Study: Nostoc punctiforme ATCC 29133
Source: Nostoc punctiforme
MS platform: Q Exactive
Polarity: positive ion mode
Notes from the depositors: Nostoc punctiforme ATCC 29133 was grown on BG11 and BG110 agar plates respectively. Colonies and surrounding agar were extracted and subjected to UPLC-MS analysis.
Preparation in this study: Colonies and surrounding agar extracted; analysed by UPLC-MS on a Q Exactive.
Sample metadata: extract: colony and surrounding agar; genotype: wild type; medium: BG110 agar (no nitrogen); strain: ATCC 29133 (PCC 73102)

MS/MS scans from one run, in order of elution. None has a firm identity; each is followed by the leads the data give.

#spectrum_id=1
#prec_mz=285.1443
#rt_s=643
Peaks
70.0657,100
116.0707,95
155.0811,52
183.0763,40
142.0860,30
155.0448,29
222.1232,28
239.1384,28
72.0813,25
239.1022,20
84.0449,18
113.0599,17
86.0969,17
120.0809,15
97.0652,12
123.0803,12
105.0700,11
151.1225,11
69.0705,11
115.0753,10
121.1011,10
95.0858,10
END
By mass alone: 155.0448 C6H7N2O3+, 121.1011 C9H13+, 120.0809 C8H10N+, 116.0707 C5H10NO2+, 113.0599 C6H9O2+, 105.0700 C8H9+, 97.0652 C6H9O+, 95.0858 C7H11+, 86.0969 C5H12N+, 84.0449 C4H6NO+, 72.0813 C4H10N+, 70.0657 C4H8N+, 69.0705 C5H9+. Commonly read as 120.0809 (phenylalanine immonium), 86.0969 (leucine or isoleucine immonium), 84.0449 (glutamate or glutamine fragment), though other structures fit.

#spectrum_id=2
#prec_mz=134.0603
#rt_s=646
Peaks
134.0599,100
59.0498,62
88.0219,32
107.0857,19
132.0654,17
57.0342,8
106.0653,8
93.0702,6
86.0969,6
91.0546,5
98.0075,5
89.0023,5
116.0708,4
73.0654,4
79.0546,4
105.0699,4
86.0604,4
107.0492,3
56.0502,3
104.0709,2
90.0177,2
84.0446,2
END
By mass alone: 106.0653 C7H8N+, 91.0546 C7H7+, 79.0546 C6H7+, 57.0342 C3H5O+.

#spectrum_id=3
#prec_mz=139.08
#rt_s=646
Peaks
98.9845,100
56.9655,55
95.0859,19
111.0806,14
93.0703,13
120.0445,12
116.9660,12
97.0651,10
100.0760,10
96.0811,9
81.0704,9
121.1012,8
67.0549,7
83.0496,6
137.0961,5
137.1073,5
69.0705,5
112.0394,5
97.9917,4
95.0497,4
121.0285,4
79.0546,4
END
Unassigned.

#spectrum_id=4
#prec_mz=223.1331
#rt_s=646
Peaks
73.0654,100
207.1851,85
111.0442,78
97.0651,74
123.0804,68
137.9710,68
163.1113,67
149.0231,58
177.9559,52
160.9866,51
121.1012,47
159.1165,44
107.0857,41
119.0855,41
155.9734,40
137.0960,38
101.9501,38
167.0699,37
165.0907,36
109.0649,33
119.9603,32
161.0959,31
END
By mass alone: 121.1012 C9H13+, 119.0855 C9H11+, 111.0442 C6H7O2+, 109.0649 C7H9O+, 107.0857 C8H11+, 97.0651 C6H9O+, 73.0654 C4H9O+.

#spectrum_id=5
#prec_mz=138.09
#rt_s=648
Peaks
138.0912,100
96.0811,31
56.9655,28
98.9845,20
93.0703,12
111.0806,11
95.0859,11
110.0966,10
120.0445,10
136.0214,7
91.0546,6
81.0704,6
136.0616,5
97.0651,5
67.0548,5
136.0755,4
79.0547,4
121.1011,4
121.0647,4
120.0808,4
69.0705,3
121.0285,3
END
By mass alone: 120.0808 C8H10N+, 111.0806 C7H11O+, 110.0966 C7H12N+, 97.0651 C6H9O+, 96.0811 C6H10N+, 95.0859 C7H11+, 93.0703 C7H9+, 91.0546 C7H7+, 81.0704 C6H9+, 79.0547 C6H7+, 69.0705 C5H9+, 67.0548 C5H7+. Commonly read as 91.0546 (benzyl or tropylium), though other structures fit.

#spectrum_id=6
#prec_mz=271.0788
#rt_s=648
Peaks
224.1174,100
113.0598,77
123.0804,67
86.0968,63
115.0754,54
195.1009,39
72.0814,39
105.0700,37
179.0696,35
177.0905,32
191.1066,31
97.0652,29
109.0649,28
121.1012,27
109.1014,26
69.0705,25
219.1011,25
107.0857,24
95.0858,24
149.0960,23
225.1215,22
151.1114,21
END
By mass alone: 115.0754 C6H11O2+, 113.0598 C6H9O2+, 109.0649 C7H9O+, 107.0857 C8H11+, 105.0700 C8H9+, 97.0652 C6H9O+, 69.0705 C5H9+.

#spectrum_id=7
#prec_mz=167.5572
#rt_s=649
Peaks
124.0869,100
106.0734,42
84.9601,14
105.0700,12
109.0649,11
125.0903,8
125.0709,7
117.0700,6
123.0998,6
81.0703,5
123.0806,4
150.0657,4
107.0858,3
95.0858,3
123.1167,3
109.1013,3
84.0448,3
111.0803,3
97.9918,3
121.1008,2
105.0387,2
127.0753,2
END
No annotation.

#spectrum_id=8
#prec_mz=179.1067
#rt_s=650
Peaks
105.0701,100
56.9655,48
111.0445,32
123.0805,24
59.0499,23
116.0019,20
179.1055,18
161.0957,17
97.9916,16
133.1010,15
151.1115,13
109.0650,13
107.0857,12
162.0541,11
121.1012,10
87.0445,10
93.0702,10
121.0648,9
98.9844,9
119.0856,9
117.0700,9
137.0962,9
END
By mass alone: 137.0962 C9H13O+, 133.1010 C10H13+, 121.1012 C9H13+, 121.0648 C8H9O+, 119.0856 C9H11+, 117.0700 C9H9+, 111.0445 C6H7O2+, 109.0650 C7H9O+, 107.0857 C8H11+, 105.0701 C8H9+, 93.0702 C7H9+, 87.0445 C4H7O2+, 59.0499 C3H7O+.

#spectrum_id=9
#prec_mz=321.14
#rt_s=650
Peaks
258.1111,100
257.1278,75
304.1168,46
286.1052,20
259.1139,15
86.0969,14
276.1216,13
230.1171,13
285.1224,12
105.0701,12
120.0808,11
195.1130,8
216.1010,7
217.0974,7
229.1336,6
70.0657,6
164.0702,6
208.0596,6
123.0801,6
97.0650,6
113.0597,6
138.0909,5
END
By mass alone: 120.0808 C8H10N+, 105.0701 C8H9+, 97.0650 C6H9O+, 86.0969 C5H12N+, 70.0657 C4H8N+.

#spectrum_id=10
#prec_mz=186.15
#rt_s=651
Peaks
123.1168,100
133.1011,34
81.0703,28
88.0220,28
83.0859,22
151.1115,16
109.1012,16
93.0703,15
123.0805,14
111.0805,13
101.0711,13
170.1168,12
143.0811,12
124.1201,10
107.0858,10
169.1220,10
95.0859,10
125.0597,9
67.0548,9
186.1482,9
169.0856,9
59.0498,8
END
By mass alone: 123.1168 C9H15+, 111.0805 C7H11O+, 109.1012 C8H13+, 95.0859 C7H11+, 83.0859 C6H11+, 81.0703 C6H9+, 67.0548 C5H7+, 59.0498 C3H7O+.

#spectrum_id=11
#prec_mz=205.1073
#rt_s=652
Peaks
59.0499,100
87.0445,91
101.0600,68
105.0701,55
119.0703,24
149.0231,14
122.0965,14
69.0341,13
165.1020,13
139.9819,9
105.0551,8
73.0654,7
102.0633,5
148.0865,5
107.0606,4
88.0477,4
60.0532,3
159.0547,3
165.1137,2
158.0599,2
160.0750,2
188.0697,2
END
By mass alone: 122.0965 C8H12N+, 119.0703 C5H11O3+, 105.0551 C4H9O3+, 101.0600 C5H9O2+, 87.0445 C4H7O2+, 73.0654 C4H9O+, 69.0341 C4H5O+, 59.0499 C3H7O+.

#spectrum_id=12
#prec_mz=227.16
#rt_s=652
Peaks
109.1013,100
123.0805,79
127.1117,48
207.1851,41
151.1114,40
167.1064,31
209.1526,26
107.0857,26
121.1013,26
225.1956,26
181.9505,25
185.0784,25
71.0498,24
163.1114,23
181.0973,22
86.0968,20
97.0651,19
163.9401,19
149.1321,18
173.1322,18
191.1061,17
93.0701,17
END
By mass alone: 86.0968 C5H12N+. Commonly read as 86.0968 (leucine or isoleucine immonium), though other structures fit.

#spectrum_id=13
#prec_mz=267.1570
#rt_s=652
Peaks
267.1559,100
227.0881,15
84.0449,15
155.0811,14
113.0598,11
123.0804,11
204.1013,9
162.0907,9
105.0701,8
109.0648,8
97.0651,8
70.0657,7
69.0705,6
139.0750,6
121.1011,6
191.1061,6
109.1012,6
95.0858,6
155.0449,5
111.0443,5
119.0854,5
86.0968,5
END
By mass alone: 113.0598 C6H9O2+, 109.1012 C8H13+, 97.0651 C6H9O+, 95.0858 C7H11+, 86.0968 C5H12N+, 70.0657 C4H8N+, 69.0705 C5H9+. Commonly read as 86.0968 (leucine or isoleucine immonium), 70.0657 (proline immonium), though other structures fit.

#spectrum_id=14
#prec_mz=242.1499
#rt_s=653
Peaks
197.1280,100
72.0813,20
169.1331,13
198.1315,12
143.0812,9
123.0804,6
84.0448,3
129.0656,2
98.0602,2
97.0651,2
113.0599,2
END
By mass alone: 143.0812 C6H11N2O2+, 72.0813 C4H10N+.

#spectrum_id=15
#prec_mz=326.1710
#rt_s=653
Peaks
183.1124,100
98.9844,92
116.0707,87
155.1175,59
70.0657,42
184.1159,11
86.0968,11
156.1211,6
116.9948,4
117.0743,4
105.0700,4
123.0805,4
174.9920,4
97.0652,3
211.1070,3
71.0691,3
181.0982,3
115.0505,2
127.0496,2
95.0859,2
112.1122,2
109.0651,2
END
By mass alone: 116.0707 C5H10NO2+, 86.0968 C5H12N+, 70.0657 C4H8N+. Commonly read as 70.0657 (proline immonium), though other structures fit.
